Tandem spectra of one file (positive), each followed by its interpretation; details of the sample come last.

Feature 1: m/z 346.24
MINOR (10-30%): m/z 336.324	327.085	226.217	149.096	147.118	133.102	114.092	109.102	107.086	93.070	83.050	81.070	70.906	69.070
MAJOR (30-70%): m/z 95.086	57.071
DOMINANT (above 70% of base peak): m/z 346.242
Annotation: Small ions: 133.102 C10H13+, 114.092 C6H12NO+, 109.102 C8H13+, 107.086 C8H11+, 95.086 C7H11+, 93.070 C7H9+, 81.070 C6H9+, 69.070 C5H9+, 57.071 C4H9+. tR 6.6 min.

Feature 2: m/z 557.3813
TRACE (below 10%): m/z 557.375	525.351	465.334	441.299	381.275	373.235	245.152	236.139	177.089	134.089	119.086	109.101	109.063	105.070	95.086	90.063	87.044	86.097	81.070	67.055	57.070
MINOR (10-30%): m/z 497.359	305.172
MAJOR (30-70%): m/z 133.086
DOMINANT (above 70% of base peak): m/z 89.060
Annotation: Small ions: 133.086 C6H13O3+, 89.060 C4H9O2+. tR 6.6 min.

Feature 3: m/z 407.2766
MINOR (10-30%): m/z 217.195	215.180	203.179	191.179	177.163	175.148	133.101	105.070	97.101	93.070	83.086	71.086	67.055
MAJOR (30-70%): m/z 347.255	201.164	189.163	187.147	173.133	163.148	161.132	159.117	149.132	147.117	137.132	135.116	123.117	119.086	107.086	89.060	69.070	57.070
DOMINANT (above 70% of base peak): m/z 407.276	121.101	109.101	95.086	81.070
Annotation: Small ions: 173.133 C13H17+, 163.148 C12H19+, 159.117 C12H15+, 147.117 C11H15+, 137.132 C10H17+, 133.101 C10H13+, 123.117 C9H15+, 119.086 C9H11+, 109.101 C8H13+, 107.086 C8H11+, 105.070 C8H9+, 97.101 C7H13+, 95.086 C7H11+, 93.070 C7H9+, 89.060 C4H9O2+, 83.086 C6H11+, 81.070 C6H9+, 71.086 C5H11+, 69.070 C5H9+, 67.055 C5H7+, 57.070 C4H9+. tR 6.7 min.

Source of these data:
Sample origin: Euphorbiaceae
Acquired on: Q-Exactive Plus
Preparation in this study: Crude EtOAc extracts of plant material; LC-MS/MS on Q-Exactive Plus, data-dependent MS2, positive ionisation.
Material: plant crude extract
Method: Q-Exactive Plus, ddMS2, positive mode
Setting: New Caledonia
Extract: ethyl acetate
Dataset: New Caledonian Euphorbiaceae part2
Repository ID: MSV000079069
